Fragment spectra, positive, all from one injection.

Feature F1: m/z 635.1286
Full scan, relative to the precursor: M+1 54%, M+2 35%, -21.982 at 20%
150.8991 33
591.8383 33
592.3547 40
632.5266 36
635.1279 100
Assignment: Likely inorganic or metal-containing ion. RT 2.6 min.

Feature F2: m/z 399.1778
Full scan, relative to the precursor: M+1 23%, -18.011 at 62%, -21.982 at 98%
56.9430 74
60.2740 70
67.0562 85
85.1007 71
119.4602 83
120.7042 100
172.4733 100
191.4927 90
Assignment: Ion formula C21H28NaO6+; adduct and structure open. This ion alone may not settle the call. Much of the strong signal is not assigned to this ion. RT 2.7 min.

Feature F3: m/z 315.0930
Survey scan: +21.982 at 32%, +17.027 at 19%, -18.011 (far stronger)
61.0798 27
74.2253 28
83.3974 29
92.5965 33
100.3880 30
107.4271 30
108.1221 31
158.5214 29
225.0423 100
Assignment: Likely siloxane background ion. This scan alone may not settle the call. RT 2.8 min.

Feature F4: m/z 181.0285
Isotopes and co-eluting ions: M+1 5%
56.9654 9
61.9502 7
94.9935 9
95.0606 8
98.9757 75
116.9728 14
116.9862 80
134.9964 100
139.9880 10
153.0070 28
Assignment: Likely inorganic or metal-containing ion. RT 2.9 min.

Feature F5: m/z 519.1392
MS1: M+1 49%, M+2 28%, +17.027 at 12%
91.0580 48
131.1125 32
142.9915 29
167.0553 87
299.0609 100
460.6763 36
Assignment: Likely siloxane background ion. RT 3.0 min.

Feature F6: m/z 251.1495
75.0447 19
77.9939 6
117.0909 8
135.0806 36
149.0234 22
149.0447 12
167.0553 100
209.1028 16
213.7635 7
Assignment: Unknown. The spectrum may be mixed. RT 3.3 min.

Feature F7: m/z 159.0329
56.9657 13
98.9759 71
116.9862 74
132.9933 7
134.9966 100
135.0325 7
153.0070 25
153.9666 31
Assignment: Likely inorganic or metal-containing ion. The spectrum may be mixed. RT 3.5 min.

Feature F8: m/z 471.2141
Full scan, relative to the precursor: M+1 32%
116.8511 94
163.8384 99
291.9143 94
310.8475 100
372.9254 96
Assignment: Tentative composition C28H32NaO5+. This ion alone may not settle the call. Much of the strong signal is not assigned to this ion. RT 3.7 min.

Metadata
Species: Homo sapiens
MS platform: Thermo Scientific Q Exactive Orbitrap
Sample metadata: material: cerebrospinal fluid; time: run-in end (before transplantation); clinical group: secondary progressive multiple sclerosis; treatment: intracerebroventricular transplantation of allogeneic neural stem cells; method: lipidomics positive mode; time group: REND
Data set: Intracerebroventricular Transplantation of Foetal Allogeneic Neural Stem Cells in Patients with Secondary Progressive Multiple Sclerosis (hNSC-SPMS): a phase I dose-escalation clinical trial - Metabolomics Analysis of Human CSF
